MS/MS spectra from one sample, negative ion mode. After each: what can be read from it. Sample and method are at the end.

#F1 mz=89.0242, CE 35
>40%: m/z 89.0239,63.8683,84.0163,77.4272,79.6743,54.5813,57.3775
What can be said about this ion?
Composition C3H5O3-; not identified further. Possibly formed in the source. Much of the strong signal is not assigned to this ion. Elutes at 1018 s.

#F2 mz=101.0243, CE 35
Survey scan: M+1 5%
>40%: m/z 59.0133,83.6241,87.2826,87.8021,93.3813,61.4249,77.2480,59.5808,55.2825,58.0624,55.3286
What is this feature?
Composition C4H5O3-; not identified further. This scan alone may not settle the call. Much of the strong signal is not assigned to this ion. Elutes at 1019 s.

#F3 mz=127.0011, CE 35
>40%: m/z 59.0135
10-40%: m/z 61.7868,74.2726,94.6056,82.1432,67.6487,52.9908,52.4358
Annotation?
Best ion formula, uncertain: C3H4NaO4-. Another ion of the same compound would help confirm this. Much of the strong signal is not assigned to this ion. Elutes at 1019 s.

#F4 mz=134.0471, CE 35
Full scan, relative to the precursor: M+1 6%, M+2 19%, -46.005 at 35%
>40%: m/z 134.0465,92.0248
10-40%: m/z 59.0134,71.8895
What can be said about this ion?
Best ion formula, uncertain: C5H4N5-. This scan alone may not settle the call. Elutes at 1019 s.

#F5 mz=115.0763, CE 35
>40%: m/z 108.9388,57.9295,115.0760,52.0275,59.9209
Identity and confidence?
Best ion formula, uncertain: C6H11O2-. This scan alone may not settle the call. Much of the strong signal is not assigned to this ion. The spectrum may be mixed. Elutes at 1019 s.

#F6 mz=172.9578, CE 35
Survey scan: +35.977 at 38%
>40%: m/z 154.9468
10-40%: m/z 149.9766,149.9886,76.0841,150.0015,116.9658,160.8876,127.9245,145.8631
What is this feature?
Reads as inorganic or metal-containing ion. Confidence 0.65. Elutes at 1019 s.

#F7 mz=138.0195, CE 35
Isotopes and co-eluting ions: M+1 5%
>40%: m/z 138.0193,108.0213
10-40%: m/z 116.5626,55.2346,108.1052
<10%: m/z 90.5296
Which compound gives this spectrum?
Composition C6H4NO3-; not identified further. This scan alone may not settle the call. Elutes at 1020 s.

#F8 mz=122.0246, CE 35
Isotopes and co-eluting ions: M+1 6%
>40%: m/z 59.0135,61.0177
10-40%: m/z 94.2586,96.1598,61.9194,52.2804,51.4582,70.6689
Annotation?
Composition C6H4NO2-; not identified further. This scan alone may not settle the call. Elutes at 1020 s.

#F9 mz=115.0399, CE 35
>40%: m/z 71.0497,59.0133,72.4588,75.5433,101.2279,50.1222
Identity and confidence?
Ion C5H7O3-, likely [M-H]- of C5H8O3; structure open. Much of the strong signal is not assigned to this ion. The spectrum may be mixed. Elutes at 1020 s.

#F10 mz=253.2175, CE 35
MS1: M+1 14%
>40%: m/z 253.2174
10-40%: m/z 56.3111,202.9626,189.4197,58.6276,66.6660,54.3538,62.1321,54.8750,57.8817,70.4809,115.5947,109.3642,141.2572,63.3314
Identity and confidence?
Best ion formula, uncertain: C16H29O2-. This scan alone may not settle the call. Much of the strong signal is not assigned to this ion. Elutes at 1022 s.

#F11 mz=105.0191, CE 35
>40%: m/z 59.0135 [C2H3O2- loss of CH2O2]
<10%: m/z 101.6315
Annotation?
Composition C3H5O4-; not identified further. This scan alone may not settle the call. Confidence 0.98. Elutes at 1022 s.

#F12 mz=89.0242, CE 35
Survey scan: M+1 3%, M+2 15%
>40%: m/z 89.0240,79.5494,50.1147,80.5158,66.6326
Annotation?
Composition C3H5O3-; not identified further. Possibly formed in the source. Much of the strong signal is not assigned to this ion. Elutes at 1023 s.

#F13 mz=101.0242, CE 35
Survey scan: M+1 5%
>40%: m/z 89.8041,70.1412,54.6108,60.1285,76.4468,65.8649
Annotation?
Best ion formula, uncertain: C4H5O3-. This scan alone may not settle the call. Much of the strong signal is not assigned to this ion. Elutes at 1023 s.

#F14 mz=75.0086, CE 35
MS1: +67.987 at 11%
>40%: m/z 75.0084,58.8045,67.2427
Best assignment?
Best ion formula, uncertain: C2H3O3-. Possibly formed in the source. Elutes at 1024 s.

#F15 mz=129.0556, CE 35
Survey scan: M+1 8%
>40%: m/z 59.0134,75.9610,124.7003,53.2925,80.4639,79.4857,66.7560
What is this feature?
Best ion formula, uncertain: C6H9O3-. This scan alone may not settle the call. Much of the strong signal is not assigned to this ion. Elutes at 1024 s.

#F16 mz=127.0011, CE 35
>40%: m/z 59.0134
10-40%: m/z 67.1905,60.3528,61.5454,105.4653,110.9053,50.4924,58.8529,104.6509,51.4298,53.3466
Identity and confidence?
Best ion formula, uncertain: C3H4NaO4-. Another ion of the same compound would help confirm this. Much of the strong signal is not assigned to this ion. Elutes at 1024 s.

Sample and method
Organism or sample type: Vibrio cholerae
Mass spectrometer: Thermo Fusion Orbitrap
Material: bacterial cells
Method: hilic neg
Strain: N16961 background
Run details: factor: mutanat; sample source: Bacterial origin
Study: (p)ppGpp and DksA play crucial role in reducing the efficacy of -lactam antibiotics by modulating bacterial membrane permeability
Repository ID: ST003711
